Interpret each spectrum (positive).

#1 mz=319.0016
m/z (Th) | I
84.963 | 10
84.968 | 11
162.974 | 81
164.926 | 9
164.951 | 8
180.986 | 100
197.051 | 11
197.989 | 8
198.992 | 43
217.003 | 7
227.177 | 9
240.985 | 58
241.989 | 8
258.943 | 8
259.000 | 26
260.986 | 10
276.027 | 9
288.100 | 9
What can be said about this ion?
Reads as inorganic or metal-containing ion. Retention 299 s.

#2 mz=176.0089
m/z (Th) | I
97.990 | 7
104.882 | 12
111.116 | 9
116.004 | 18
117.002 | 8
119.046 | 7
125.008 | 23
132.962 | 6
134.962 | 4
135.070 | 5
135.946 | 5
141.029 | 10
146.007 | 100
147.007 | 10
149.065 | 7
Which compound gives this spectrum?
No confident formula. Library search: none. Retention 287 s.

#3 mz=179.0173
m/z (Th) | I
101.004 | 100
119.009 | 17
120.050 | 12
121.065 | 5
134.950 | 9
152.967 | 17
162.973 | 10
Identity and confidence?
Ion formula probably C4H12NaO2S2+. Retention 277 s.
Assigned peaks: 101.004 C2H6NaOS+ (C2H6OS lost)

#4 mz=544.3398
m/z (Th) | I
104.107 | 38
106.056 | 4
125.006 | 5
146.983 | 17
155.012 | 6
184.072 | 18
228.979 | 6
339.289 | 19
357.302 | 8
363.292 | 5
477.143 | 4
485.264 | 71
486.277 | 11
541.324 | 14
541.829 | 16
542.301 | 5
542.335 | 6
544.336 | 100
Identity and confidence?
Likely the lipid LPC 20:4 (C28H50NO7P, [M+H]+). Retention 278 s.
Assigned peaks: 104.107 C5H14NO+ | 146.983 C4H4O4P+ | 184.072 C5H15NO4P+ | 339.289 C21H39O3+ | 357.302 C24H39NO+• | 485.264 C25H42O7P+ (C3H9N lost) | 544.336 C28H51NO7P+ (precursor)

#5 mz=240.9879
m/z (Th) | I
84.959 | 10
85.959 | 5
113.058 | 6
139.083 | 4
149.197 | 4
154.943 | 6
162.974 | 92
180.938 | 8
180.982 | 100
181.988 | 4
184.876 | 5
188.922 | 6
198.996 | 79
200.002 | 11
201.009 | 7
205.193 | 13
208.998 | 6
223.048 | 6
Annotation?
Reads as inorganic or metal-containing ion. Retention 280 s.

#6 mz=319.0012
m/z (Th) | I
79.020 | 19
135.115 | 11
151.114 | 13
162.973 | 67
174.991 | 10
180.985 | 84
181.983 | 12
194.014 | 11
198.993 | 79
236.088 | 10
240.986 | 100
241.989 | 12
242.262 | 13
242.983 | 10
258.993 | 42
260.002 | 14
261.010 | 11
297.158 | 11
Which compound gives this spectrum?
Reads as iron adduct ion (FeC6H17NO8S+). Retention 298 s.

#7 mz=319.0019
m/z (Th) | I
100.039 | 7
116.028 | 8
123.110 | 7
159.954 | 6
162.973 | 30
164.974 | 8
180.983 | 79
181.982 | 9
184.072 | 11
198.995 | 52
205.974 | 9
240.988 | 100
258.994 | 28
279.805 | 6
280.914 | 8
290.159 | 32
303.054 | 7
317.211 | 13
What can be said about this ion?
Reads as iron adduct ion (FeC6H17NO8S+). Retention 290 s.

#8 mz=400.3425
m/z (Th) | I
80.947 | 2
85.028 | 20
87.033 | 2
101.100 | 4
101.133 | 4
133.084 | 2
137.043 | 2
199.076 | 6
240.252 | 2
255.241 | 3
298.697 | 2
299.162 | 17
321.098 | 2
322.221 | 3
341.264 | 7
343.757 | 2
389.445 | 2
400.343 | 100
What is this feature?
Ion formula C23H46NO4+; adduct and structure open. Retention 289 s.

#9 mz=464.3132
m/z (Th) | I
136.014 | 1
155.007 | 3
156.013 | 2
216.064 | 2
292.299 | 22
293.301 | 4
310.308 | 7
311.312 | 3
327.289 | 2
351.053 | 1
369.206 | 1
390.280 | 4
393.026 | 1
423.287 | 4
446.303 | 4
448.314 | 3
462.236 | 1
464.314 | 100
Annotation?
Likely the lipid LPE O-18:2 (C23H46NO6P, [M+H]+). Retention 289 s.
Assigned peaks: 136.014 C3H7NO3P+ | 292.299 C20H38N+ | 310.308 C20H40NO+ | 327.289 C20H39O3+ | 423.287 C21H44O6P+ (C2H3N lost) | 446.303 C23H45NO5P+ (H2O lost) | 464.314 C23H47NO6P+ (precursor)

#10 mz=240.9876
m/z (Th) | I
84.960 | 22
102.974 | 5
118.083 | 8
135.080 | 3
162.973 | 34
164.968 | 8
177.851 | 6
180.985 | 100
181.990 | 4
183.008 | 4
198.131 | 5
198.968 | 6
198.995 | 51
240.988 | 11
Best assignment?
Reads as inorganic or metal-containing ion. Retention 282 s.

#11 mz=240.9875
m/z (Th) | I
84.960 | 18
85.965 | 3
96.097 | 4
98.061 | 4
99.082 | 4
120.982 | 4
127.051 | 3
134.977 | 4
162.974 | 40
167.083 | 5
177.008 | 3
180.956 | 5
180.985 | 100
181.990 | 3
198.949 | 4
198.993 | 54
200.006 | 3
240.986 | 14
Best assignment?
Reads as inorganic or metal-containing ion. Retention 282 s.

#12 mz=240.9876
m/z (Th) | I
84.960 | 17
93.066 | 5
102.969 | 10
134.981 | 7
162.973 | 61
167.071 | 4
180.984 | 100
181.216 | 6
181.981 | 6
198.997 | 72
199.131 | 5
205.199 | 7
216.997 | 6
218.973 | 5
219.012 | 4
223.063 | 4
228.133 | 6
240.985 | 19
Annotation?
Reads as inorganic or metal-containing ion. Retention 285 s.

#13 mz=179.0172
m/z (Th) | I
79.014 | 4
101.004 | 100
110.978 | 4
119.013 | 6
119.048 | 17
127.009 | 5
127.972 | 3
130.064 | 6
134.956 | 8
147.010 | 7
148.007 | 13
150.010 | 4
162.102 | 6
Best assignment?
Ion formula probably C4H12NaO2S2+. This spectrum alone may not be enough to confirm it. Retention 289 s.

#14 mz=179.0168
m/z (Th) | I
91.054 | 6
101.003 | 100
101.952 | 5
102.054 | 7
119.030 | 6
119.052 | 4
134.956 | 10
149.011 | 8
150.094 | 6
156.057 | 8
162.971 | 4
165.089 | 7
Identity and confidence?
Ion formula probably C4H12NaO2S2+. This spectrum alone may not be enough to confirm it. Retention 284 s.
Assigned peaks: 101.003 C2H6NaOS+ (C2H6OS lost)

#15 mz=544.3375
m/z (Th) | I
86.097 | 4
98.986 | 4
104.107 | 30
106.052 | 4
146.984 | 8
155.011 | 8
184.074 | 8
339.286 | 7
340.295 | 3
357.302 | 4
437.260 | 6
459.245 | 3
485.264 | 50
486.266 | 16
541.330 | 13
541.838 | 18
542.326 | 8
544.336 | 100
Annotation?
Ion C26H52NNaO7P+, likely [M+Na]+ of C26H52NO7P; structure open. Retention 280 s.
Assigned peaks: 104.107 C5H14NO+ | 146.984 C4H4O4P+ | 437.260 C19H43NaO7P+ | 459.245 C21H41NaO7P+ (C5H11N lost) | 485.264 C23H43NaO7P+ (C3H9N lost) | 544.336 C26H52NNaO7P+ (precursor)

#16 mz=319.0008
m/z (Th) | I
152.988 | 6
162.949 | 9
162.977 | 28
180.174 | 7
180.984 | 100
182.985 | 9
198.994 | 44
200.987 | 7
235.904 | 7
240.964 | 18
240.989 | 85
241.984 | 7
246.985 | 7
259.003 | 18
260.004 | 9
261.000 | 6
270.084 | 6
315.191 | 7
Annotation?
Reads as iron adduct ion (FeC6H17NO8S+). Retention 295 s.

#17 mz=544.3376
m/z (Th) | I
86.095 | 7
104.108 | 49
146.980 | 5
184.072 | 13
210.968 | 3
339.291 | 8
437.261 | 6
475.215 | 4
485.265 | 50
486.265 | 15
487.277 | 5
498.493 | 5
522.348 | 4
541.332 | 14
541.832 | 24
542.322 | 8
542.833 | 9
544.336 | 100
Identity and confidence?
Likely the lipid LPC 18:1 (C26H52NO7P, [M+Na]+). Retention 279 s.

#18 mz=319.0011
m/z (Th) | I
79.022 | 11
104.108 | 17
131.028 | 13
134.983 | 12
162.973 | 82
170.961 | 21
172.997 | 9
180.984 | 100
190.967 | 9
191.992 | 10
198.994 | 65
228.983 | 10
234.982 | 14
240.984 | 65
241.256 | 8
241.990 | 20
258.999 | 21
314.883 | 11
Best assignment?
Reads as iron adduct ion (FeC6H17NO8S+). Retention 294 s.

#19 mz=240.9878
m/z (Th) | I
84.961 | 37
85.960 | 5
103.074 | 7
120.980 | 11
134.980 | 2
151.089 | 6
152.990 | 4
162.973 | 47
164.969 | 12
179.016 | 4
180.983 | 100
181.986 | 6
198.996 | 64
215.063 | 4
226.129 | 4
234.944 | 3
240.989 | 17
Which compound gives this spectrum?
Reads as inorganic or metal-containing ion. Retention 284 s.

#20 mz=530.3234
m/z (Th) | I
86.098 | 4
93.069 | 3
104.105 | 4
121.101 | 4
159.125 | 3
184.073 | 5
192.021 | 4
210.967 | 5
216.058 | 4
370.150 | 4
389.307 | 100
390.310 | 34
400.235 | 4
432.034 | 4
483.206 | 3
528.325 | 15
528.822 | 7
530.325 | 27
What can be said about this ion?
Ion formula C27H49NO7P+; adduct and structure open. This scan alone may not settle the call. Retention 277 s.

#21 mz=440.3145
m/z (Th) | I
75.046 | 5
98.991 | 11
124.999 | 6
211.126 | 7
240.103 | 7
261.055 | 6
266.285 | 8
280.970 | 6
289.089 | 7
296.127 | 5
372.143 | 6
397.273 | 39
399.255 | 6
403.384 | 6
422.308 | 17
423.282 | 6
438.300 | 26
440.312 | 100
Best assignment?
Ion formula probably C28H42NO3+. Retention 273 s.

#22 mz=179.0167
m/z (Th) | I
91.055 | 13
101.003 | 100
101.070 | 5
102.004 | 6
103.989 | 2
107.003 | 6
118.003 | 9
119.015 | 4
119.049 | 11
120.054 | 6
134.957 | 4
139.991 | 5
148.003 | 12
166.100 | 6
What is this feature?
Ion formula probably C4H12NaO2S2+. This spectrum alone may not be enough to confirm it. Retention 282 s.
Assigned peaks: 101.003 C2H6NaOS+ (C2H6OS lost)

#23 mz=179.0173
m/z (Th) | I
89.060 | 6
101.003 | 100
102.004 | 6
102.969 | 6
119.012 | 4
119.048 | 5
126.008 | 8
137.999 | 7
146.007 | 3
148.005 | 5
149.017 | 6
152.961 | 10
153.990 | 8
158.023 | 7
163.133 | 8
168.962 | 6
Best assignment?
No confident formula. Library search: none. Retention 286 s.

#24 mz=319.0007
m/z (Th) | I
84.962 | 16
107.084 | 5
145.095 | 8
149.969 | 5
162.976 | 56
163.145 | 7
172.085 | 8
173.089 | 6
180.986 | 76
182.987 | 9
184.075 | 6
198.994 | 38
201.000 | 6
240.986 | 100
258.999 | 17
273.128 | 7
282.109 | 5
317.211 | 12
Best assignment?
Reads as iron adduct ion (FeC6H17NO8S+). Retention 300 s.

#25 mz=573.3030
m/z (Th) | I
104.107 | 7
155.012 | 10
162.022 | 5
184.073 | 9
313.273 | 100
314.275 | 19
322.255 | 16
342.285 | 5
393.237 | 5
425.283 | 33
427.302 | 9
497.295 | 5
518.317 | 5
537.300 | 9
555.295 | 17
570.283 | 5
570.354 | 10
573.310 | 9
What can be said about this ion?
Tentatively the lipid LPI 16:0 (C25H49O12P, [M+H]+). This scan alone may not settle the call. Retention 271 s.
Assigned peaks: 313.273 C19H37O3+ | 393.237 C19H38O6P+ | 427.302 C24H43O6+

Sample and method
Sample origin: Mus musculus
Instrument: Bruker impact HD (Q-TOF)
Time: embryonic day 15.5
Title: Maternal and fetal metabolites during MIA (mosue) E15.5
Accession: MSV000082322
